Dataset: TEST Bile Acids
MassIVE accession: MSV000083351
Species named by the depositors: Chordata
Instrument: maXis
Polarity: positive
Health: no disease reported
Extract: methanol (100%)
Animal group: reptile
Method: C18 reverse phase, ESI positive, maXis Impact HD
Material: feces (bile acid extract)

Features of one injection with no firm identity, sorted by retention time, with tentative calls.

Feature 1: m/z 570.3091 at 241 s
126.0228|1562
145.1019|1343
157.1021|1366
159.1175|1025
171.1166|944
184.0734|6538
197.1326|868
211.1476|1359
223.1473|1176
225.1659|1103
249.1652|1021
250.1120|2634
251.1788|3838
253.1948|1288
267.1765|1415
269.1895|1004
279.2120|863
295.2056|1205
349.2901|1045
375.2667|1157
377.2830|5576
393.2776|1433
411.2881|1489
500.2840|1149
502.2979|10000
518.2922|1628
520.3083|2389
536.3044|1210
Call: Fragments with one fitting formula: 171.1166 C13H15+, 159.1175 C12H15+, 145.1019 C11H13+. Formula: undetermined. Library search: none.

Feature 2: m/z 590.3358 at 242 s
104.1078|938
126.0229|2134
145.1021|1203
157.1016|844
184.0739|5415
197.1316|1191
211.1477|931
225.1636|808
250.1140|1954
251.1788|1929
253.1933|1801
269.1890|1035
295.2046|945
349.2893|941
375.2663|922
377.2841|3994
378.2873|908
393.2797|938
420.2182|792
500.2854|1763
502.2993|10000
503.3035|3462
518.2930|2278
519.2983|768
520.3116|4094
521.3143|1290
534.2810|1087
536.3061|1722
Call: Losses from the precursor: 3 H2O to 536.3061. Fragments with one fitting formula: 157.1016 C12H13+. Formula: undetermined. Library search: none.

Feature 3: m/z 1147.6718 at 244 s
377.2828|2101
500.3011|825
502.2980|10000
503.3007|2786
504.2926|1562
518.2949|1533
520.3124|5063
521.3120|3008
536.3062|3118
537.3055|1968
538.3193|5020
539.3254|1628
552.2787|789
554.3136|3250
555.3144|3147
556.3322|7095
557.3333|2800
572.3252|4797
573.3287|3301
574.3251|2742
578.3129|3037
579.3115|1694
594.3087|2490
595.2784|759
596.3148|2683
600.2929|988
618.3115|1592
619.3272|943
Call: Peaks explained: 504.2926 C32H42NO2S+, 502.2980 C29H44NO4S+. Best ion formula, uncertain: C58H103N2O16S2+. Much of the strong signal is not assigned to this ion.

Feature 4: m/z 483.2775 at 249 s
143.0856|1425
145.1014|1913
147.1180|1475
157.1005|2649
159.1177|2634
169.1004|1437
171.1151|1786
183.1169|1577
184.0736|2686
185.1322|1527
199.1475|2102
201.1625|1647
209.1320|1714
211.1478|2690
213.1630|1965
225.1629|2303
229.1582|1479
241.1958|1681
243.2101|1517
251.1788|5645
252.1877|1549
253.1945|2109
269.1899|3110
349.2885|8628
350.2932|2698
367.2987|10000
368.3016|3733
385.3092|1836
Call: Main product ions: 269.1899 C19H25O+, 251.1788 C19H23+. The ion is C26H43O6S+.

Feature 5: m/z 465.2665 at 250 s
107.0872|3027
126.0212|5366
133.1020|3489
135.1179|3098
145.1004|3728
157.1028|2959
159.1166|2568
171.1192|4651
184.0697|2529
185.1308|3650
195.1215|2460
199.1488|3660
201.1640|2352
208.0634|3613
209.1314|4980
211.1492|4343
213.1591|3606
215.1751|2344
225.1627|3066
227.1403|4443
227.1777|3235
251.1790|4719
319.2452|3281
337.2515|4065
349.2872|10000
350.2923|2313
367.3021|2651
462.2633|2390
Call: The ion is C26H41O5S+. This ion alone may not settle the call.

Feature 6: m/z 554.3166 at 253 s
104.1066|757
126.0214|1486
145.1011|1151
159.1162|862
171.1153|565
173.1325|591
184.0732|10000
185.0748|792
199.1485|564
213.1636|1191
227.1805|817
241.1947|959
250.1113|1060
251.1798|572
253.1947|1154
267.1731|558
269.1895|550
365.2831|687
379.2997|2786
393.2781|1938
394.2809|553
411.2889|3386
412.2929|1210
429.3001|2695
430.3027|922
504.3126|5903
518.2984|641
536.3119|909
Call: Fragments with one fitting formula: 173.1325 C13H17+, 145.1011 C11H13+, 104.1066 C5H14NO+. Formula: undetermined. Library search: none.

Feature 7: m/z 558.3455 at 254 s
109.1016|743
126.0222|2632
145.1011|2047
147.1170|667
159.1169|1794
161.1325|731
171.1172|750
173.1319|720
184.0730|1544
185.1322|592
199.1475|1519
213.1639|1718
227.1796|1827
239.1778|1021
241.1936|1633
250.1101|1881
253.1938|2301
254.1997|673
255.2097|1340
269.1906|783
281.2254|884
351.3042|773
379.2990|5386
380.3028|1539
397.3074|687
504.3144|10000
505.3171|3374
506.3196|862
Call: Losses from the precursor: 3 H2O to 504.3144. Fragment formulas: 504.3144 C29H46NO4S+, 379.2990 C27H39O+, 145.1011 C11H13+, 126.0222 C2H8NO3S+. Tentatively CC(CCCC(C)C1CCC2C3C(O)CC4CC(O)CCC4(C)C3CC(O)C12C)C(=O)NCCS(=O)(=O)O or a related isomer (C29H51NO7S, [M+H]+). Likely class: Steroids and steroid derivatives.
Ranked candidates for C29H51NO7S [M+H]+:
- 0.27 CC(CCCC(C)C1CCC2C3C(O)CC4CC(O)CCC4(C)C3CC(O)C12C)C(=O)NCCS(=O)(=O)O
- 0.06 CC(CCCC(C)C1C(O)CC2C3C(O)CC4CC(O)CCC4(C)C3CCC21C)C(=O)NCCS(=O)(=O)O (in silico)
- 0.05 CC(CCCC(C)C1CCC2C3C(O)CC4CC(O)CC(O)C4(C)C3CCC12C)C(=O)NCCS(=O)(=O)O
- 0.62 none of these

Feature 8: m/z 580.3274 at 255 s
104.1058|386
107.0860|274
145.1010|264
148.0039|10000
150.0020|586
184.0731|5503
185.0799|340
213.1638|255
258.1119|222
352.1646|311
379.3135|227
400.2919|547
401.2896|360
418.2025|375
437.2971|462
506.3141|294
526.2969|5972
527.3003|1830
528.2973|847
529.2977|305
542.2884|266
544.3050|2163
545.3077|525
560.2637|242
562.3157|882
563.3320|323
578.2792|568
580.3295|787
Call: Losses from the precursor: 3 H2O to 526.2969. Formula: undetermined. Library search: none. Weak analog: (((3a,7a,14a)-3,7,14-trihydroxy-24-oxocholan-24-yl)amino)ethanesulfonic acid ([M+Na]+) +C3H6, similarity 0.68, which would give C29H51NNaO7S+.

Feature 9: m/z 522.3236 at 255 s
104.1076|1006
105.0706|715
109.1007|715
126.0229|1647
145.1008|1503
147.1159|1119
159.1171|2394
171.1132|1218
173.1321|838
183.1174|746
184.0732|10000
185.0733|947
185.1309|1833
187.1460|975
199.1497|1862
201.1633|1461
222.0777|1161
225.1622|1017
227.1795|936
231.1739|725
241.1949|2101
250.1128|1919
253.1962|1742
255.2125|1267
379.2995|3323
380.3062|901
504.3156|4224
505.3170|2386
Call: Fragments with one fitting formula: 173.1321 C13H17+, 171.1132 C8H15N2O2+, 159.1171 C12H15+, 145.1008 C11H13+, 109.1007 C8H13+, 105.0706 C8H9+, 104.1076 C5H14NO+. Formula: undetermined. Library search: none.

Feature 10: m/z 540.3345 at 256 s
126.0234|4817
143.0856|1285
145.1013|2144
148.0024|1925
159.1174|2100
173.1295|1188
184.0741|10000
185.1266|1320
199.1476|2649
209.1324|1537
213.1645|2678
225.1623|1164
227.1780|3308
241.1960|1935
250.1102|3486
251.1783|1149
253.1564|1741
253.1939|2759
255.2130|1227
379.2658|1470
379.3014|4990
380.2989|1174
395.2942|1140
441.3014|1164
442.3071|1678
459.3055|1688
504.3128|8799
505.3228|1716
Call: Losses from the precursor: 2 H2O to 504.3128. Fragments with one fitting formula: 159.1174 C12H15+, 145.1013 C11H13+, 143.0856 C11H11+. Formula: undetermined. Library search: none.

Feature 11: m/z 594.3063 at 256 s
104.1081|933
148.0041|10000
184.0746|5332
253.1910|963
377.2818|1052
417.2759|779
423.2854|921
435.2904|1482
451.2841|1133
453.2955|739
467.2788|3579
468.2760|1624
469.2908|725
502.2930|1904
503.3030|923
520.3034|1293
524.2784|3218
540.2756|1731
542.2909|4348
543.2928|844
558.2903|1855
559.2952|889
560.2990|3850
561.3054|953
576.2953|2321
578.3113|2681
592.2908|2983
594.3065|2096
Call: Losses from the precursor: H2O to 576.2953, 3 H2O to 540.2756. Formula: undetermined. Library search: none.

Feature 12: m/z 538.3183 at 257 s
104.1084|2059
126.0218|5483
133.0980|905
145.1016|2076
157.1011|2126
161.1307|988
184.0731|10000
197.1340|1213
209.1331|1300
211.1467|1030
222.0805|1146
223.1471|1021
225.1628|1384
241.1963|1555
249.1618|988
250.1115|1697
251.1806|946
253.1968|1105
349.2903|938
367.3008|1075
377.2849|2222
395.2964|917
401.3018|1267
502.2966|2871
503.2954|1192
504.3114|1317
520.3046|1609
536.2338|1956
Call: Losses from the precursor: 2 H2O to 502.2966. Fragments with one fitting formula: 157.1011 C12H13+, 145.1016 C11H13+. Formula candidates: C27H49NNaO6S+, score 0.09. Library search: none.

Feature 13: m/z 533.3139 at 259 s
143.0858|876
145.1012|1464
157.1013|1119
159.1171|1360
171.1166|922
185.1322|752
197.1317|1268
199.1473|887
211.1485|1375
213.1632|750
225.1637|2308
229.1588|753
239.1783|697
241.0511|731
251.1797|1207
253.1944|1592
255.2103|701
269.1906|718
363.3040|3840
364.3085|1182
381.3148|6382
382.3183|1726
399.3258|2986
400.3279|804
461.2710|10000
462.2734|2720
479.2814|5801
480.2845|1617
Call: Losses from the precursor: 3 H2O to 479.2814. Tentatively 5b-Cyprinol sulfate, CC(CCCC(CO)COS(=O)(=O)O)C1CCC2C3C(O)CC4CC(O)CCC4(C)C3CC(O)C12C or a related isomer (C27H48O8S, [M+H]+).

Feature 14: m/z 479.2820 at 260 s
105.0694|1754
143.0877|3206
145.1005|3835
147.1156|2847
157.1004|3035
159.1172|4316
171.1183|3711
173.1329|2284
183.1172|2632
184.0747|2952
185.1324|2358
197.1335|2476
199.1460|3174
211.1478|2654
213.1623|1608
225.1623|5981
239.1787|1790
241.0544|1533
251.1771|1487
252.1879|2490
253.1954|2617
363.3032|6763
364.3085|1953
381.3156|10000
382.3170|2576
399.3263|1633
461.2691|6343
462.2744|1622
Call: Losses from the precursor: SO3 to 399.3263. The ion is C27H43O5S+. This ion alone may not settle the call.

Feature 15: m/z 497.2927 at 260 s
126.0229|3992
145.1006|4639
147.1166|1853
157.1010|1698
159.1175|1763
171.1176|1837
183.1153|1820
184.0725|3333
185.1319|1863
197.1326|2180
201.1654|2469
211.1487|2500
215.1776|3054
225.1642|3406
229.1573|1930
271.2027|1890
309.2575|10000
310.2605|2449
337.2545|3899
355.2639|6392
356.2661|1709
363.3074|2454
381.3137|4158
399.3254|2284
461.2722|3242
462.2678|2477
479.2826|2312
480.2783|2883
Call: Losses from the precursor: H2O to 479.2826, 2 H2O to 461.2722. Fragments with one fitting formula: 171.1176 C13H15+, 159.1175 C12H15+, 157.1010 C12H13+, 147.1166 C11H15+. Formula: undetermined. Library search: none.

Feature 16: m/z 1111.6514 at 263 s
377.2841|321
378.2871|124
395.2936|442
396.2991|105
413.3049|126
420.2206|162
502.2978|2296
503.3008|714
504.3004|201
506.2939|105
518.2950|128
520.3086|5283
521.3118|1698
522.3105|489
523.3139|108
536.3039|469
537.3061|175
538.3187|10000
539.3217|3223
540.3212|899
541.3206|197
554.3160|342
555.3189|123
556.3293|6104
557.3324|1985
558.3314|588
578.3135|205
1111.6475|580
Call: The ion is C58H99N2O14S2+. This ion alone may not settle the call. Much of the strong signal is not assigned to this ion.

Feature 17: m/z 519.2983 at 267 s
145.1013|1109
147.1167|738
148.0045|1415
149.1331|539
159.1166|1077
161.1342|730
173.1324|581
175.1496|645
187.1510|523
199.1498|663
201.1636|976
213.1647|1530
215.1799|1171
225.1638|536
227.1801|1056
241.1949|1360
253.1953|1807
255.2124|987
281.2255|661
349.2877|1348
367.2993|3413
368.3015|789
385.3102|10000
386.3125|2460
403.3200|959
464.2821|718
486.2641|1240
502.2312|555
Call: Fragment formulas: 253.1953 C19H25+, 241.1949 C18H25+, 215.1799 C16H23+, 213.1647 C16H21+, 159.1166 C12H15+, 145.1013 C11H13+. The ion is C26H47O8S+.

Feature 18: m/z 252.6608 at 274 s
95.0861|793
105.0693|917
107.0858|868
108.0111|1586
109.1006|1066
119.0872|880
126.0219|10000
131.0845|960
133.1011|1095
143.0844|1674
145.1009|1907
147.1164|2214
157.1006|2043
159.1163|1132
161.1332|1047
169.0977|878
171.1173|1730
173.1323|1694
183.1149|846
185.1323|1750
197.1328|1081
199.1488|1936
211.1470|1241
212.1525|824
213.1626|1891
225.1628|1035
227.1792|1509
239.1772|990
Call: Formula: undetermined. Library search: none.

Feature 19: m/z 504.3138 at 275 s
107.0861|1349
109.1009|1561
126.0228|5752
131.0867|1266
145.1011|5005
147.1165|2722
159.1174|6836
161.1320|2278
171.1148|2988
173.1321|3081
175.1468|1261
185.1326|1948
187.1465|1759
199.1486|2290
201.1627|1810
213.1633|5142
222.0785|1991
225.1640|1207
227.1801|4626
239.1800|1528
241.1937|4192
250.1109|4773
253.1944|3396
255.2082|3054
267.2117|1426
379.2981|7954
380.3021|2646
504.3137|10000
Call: Fragments with one fitting formula: 173.1321 C13H17+, 161.1320 C12H17+, 159.1174 C12H15+, 147.1165 C11H15+, 145.1011 C11H13+, 109.1009 C8H13+, 107.0861 C8H11+. Formula: undetermined. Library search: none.
